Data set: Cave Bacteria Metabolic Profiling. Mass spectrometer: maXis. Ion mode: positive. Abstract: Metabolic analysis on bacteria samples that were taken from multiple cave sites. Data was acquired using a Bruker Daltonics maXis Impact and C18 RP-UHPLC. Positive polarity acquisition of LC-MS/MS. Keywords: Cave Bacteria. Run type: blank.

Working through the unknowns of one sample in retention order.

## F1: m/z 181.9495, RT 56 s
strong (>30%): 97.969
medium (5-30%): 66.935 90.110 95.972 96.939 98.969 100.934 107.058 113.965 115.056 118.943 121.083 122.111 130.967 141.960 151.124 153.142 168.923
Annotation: Reads as inorganic or metal-containing ion. This scan alone may not settle the call. (p = 0.78)

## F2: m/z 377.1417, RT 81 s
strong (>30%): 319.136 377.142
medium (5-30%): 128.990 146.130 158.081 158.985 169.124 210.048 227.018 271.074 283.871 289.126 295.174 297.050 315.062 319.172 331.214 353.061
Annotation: Fragments with one fitting formula: 169.124 C10H17O2+, 146.130 C6H16N3O+. No formula scored well. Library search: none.

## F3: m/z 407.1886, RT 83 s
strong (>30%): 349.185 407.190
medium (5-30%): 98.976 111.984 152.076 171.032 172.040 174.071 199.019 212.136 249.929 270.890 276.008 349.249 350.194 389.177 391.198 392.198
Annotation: Mass differences fit H2O to 389.177. Formula candidates: C20H25F2N4O3+ (score 0.63, explains 59%). The first would be C20H24F2N4O3 as [M+H]+. Assuming C20H25F2N4O3+: fragment formulas: 389.177 C20H23F2N4O2+, 349.185 C18H23F2N4O+, 111.984 CF2NO3+. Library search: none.

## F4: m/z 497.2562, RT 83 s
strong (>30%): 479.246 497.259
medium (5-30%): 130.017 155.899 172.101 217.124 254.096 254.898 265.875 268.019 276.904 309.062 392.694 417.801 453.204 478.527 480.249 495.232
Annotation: Mass differences fit H2O to 479.246. Formula candidates: C28H32F3N4O+ (score 0.84, explains 62%). The first would be C28H31F3N4O as [M+H]+. Assuming C28H32F3N4O+: assigned ions: 479.246 C28H30F3N4+, 217.124 C9H15F2N4+. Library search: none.

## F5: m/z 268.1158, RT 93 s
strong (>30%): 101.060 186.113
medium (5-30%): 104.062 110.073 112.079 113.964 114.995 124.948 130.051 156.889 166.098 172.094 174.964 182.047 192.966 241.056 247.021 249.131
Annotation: Formula candidates: C13H18NO5+ (score 0.12, explains 45%). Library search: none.

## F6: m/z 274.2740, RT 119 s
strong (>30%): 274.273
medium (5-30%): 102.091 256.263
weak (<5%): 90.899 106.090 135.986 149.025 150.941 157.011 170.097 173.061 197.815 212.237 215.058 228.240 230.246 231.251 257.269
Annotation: Best ion formula, uncertain: C16H36NO2+.

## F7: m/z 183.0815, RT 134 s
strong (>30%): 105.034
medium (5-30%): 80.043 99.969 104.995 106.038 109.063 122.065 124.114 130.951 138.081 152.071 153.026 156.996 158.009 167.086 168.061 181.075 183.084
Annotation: The ion is C13H11O+. This scan alone may not settle the call.

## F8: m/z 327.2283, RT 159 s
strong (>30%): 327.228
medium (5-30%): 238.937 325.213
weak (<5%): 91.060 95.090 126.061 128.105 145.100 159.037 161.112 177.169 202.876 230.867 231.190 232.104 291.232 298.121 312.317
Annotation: Best ion formula, uncertain: C20H32NaO2+. Another ion of the same compound would help confirm this.
